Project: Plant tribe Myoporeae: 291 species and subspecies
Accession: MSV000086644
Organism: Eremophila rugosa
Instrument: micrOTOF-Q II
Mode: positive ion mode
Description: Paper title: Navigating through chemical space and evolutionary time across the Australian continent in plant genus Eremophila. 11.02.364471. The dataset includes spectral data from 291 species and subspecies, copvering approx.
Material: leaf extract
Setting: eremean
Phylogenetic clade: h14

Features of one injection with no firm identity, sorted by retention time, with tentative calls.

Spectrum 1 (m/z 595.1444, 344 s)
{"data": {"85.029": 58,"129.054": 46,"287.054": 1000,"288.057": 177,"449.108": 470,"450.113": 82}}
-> Likely formula C30H26O13 ([M+H]+, ion C30H27O13+). Class: Flavonoids. (p = 0.73).
Chance of each structure for C30H26O13 [M+H]+: 0.10 Tiliroside, O=C(C=Cc1ccc(O)cc1)OCC1OC(Oc2c(-c3ccc(O)cc3)oc3cc(O)cc(O)c3c2=O)C(O)C(O)C1O | 0.05 buddlenoid A, O=C(C=Cc1ccc(O)cc1)OCC1OC(Oc2cc(O)c3c(=O)c(O)c(-c4ccc(O)cc4)oc3c2)C(O)C(O)C1O | 0.04 O=C(C=Cc1ccc(O)cc1)OCC1OC(Oc2cc3c(O)cc(=O)cc-3oc2-c2ccc(O)c(O)c2)C(O)C(O)C1O | 0.03 7-O-(4-Hydroxycinnamoyl) astragalin, O=C(C=Cc1ccc(O)cc1)Oc1cc(O)c2c(=O)c(OC3OC(CO)C(O)C(O)C3O)c(-c3ccc(O)cc3)oc2c1 | 0.78 not listed
Peak formulas, by exact mass: 85.029 = C4H5O2+ | 129.054 = C6H9O3+ | 287.054 = C15H11O6+ | 449.108 = C21H21O11+ loss of C9H6O2

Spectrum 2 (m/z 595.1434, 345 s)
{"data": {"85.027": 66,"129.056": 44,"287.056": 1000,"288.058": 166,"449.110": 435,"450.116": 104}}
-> Likely formula C30H26O13 ([M+H]+, ion C30H27O13+). (p = 0.73).
Chance of each structure for C30H26O13 [M+H]+: 0.10 Tiliroside, O=C(C=Cc1ccc(O)cc1)OCC1OC(Oc2c(-c3ccc(O)cc3)oc3cc(O)cc(O)c3c2=O)C(O)C(O)C1O | 0.05 buddlenoid A, O=C(C=Cc1ccc(O)cc1)OCC1OC(Oc2cc(O)c3c(=O)c(O)c(-c4ccc(O)cc4)oc3c2)C(O)C(O)C1O | 0.04 O=C(C=Cc1ccc(O)cc1)OCC1OC(Oc2cc3c(O)cc(=O)cc-3oc2-c2ccc(O)c(O)c2)C(O)C(O)C1O | 0.03 7-O-(4-Hydroxycinnamoyl) astragalin, O=C(C=Cc1ccc(O)cc1)Oc1cc(O)c2c(=O)c(OC3OC(CO)C(O)C(O)C3O)c(-c3ccc(O)cc3)oc2c1 | 0.78 not listed
Peak formulas, by exact mass: 85.027 = C4H5O2+ | 129.056 = C6H9O3+ | 287.056 = C15H11O6+ | 449.110 = C21H21O11+ loss of C9H6O2

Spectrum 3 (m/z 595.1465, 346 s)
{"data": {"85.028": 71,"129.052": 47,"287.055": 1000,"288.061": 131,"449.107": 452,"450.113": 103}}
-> Likely formula C30H26O13 ([M+H]+, ion C30H27O13+). Class: Flavonoids. (p = 0.73).
Chance of each structure for C30H26O13 [M+H]+: 0.10 Tiliroside, O=C(C=Cc1ccc(O)cc1)OCC1OC(Oc2c(-c3ccc(O)cc3)oc3cc(O)cc(O)c3c2=O)C(O)C(O)C1O | 0.05 buddlenoid A, O=C(C=Cc1ccc(O)cc1)OCC1OC(Oc2cc(O)c3c(=O)c(O)c(-c4ccc(O)cc4)oc3c2)C(O)C(O)C1O | 0.04 O=C(C=Cc1ccc(O)cc1)OCC1OC(Oc2cc3c(O)cc(=O)cc-3oc2-c2ccc(O)c(O)c2)C(O)C(O)C1O | 0.03 7-O-(4-Hydroxycinnamoyl) astragalin, O=C(C=Cc1ccc(O)cc1)Oc1cc(O)c2c(=O)c(OC3OC(CO)C(O)C(O)C3O)c(-c3ccc(O)cc3)oc2c1 | 0.78 not listed
Peak formulas, by exact mass: 85.028 = C4H5O2+ | 287.055 = C15H11O6+ | 449.107 = C21H21O11+ loss of C9H6O2

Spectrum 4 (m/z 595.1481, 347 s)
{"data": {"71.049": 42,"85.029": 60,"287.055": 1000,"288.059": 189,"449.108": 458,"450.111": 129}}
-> Likely formula C30H26O13 ([M+H]+, ion C30H27O13+). Class: Flavonoids. (p = 0.73).
Chance of each structure for C30H26O13 [M+H]+: 0.10 Tiliroside, O=C(C=Cc1ccc(O)cc1)OCC1OC(Oc2c(-c3ccc(O)cc3)oc3cc(O)cc(O)c3c2=O)C(O)C(O)C1O | 0.05 buddlenoid A, O=C(C=Cc1ccc(O)cc1)OCC1OC(Oc2cc(O)c3c(=O)c(O)c(-c4ccc(O)cc4)oc3c2)C(O)C(O)C1O | 0.04 O=C(C=Cc1ccc(O)cc1)OCC1OC(Oc2cc3c(O)cc(=O)cc-3oc2-c2ccc(O)c(O)c2)C(O)C(O)C1O | 0.03 7-O-(4-Hydroxycinnamoyl) astragalin, O=C(C=Cc1ccc(O)cc1)Oc1cc(O)c2c(=O)c(OC3OC(CO)C(O)C(O)C3O)c(-c3ccc(O)cc3)oc2c1 | 0.78 not listed
Peak formulas, by exact mass: 71.049 = C4H7O+ | 85.029 = C4H5O2+ | 287.055 = C15H11O6+ | 449.108 = C21H21O11+ loss of C9H6O2

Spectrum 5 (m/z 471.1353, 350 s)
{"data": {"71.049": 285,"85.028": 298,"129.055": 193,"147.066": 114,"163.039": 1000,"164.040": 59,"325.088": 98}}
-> Reads as metal adduct ion. (p = 0.58)

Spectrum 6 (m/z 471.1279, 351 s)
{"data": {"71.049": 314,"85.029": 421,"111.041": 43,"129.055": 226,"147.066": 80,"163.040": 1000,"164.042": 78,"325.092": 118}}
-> Reads as metal adduct ion. (p = 0.58)

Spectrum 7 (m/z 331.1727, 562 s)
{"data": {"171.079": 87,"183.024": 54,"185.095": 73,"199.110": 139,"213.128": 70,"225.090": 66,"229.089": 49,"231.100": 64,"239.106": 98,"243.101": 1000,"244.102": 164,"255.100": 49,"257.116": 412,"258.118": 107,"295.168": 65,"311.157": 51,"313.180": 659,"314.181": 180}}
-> Reads as calcium adduct ion (CaC14H31N2O2S+). (p = 0.55)

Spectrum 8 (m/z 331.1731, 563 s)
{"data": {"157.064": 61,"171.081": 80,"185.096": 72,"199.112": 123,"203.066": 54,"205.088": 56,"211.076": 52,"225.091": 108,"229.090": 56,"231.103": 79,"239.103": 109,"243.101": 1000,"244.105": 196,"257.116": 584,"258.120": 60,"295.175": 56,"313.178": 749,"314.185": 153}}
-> Reads as calcium adduct ion (CaC14H31N2O2S+). (p = 0.55)

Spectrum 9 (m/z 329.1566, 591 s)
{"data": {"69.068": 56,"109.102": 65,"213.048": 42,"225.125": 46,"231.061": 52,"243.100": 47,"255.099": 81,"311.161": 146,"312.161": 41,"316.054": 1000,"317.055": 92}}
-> Reads as metal adduct ion. (p = 0.51)

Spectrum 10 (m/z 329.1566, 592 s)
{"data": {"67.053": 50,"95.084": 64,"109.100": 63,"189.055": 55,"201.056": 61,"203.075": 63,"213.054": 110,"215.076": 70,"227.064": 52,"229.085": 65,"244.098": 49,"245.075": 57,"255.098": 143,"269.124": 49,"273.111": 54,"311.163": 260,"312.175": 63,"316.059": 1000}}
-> Reads as metal adduct ion. (p = 0.51)

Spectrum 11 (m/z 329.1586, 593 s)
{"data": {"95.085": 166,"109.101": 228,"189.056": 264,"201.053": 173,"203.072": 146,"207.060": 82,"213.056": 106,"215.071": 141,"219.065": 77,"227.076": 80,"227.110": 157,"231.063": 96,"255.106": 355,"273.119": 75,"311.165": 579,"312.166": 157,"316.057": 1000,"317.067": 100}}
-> Reads as metal adduct ion. (p = 0.51)

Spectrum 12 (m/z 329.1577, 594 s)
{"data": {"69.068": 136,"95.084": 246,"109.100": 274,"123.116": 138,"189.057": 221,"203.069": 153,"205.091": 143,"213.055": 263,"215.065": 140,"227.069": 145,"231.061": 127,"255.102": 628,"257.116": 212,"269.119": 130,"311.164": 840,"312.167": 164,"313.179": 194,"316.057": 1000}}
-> Reads as metal adduct ion. (p = 0.51)

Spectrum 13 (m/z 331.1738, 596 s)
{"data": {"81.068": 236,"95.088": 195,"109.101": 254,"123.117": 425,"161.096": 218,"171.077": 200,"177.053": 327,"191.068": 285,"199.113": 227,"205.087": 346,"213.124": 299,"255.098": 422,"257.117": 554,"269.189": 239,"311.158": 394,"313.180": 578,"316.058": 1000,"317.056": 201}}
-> Tentative composition C16H27O7+. The call may need more than this one scan. Much of the strong signal is not assigned to this ion.

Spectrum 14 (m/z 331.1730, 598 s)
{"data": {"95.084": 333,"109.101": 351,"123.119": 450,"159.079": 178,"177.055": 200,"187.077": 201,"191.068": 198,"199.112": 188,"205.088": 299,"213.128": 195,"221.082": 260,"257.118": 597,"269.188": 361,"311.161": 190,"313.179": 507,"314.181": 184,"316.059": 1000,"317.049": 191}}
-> Tentative composition C16H27O7+. The call may need more than this one scan. Much of the strong signal is not assigned to this ion.

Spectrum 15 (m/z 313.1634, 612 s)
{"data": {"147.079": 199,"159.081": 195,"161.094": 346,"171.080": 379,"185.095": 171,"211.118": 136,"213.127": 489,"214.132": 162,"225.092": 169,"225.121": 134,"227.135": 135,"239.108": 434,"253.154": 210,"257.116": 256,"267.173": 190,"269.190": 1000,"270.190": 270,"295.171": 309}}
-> Reads as calcium adduct ion (CaC14H29N2OS+). (p = 0.51)

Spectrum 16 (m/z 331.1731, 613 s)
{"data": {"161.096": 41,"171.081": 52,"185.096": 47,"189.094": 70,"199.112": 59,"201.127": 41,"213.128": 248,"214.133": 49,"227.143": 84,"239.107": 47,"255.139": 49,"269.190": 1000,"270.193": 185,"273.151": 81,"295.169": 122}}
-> Tentative composition C16H27O7+. The call may need more than this one scan. Much of the strong signal is not assigned to this ion.

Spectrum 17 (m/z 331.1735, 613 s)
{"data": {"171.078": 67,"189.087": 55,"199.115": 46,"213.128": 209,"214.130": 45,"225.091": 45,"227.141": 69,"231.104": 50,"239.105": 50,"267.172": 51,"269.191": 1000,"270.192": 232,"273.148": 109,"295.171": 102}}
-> Tentative composition C16H27O7+. The call may need more than this one scan. Much of the strong signal is not assigned to this ion.

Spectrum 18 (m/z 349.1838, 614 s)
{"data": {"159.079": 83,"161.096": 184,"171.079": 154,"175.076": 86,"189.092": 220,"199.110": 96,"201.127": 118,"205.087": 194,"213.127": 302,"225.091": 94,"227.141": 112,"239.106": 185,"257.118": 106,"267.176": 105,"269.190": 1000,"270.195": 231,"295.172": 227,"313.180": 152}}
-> Tentative composition C16H29O8+. The call may need more than this one scan. Much of the strong signal is not assigned to this ion.

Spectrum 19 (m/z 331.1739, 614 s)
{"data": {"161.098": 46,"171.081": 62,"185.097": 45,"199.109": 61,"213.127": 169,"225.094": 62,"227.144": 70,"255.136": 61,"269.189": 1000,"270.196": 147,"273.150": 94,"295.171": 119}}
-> Tentative composition C16H27O7+. The call may need more than this one scan. Much of the strong signal is not assigned to this ion.

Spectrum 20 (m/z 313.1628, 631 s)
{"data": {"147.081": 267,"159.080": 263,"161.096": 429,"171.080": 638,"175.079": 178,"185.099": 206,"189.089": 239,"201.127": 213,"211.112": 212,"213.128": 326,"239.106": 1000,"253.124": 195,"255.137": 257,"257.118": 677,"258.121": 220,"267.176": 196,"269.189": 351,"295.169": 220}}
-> Reads as calcium adduct ion (CaC13H27N3O3+). (p = 0.57)

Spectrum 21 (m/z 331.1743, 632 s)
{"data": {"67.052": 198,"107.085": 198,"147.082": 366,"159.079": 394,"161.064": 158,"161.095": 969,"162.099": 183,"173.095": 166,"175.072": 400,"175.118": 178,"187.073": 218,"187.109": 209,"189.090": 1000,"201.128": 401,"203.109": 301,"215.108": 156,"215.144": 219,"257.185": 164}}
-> Reads as calcium adduct ion (CaC16H32O2Cl+). (p = 0.50)

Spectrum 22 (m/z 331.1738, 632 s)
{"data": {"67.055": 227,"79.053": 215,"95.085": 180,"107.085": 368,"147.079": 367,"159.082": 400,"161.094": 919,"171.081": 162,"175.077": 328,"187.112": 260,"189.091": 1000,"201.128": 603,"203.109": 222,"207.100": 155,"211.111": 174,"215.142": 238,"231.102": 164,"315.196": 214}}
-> Reads as calcium adduct ion (CaC16H32O2Cl+). (p = 0.50)

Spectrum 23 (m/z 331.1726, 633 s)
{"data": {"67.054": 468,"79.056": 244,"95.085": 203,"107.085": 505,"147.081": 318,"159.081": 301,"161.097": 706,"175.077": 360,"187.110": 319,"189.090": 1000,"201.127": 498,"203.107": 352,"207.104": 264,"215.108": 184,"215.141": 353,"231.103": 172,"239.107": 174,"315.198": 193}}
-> Reads as calcium adduct ion (CaC16H32O2Cl+). (p = 0.50)

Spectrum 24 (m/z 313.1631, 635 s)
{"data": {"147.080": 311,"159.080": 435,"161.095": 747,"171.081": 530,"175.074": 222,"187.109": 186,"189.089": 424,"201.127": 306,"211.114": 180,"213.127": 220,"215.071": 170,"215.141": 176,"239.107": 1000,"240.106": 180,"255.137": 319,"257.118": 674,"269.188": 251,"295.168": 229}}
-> Reads as calcium adduct ion (CaC13H27N3O3+). (p = 0.57)

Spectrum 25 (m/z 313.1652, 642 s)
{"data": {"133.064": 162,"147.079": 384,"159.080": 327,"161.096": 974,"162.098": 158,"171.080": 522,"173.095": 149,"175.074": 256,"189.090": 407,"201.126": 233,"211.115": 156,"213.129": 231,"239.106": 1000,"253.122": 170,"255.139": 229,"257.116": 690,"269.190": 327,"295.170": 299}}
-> Reads as calcium adduct ion (CaC13H27N3O3+). (p = 0.57)
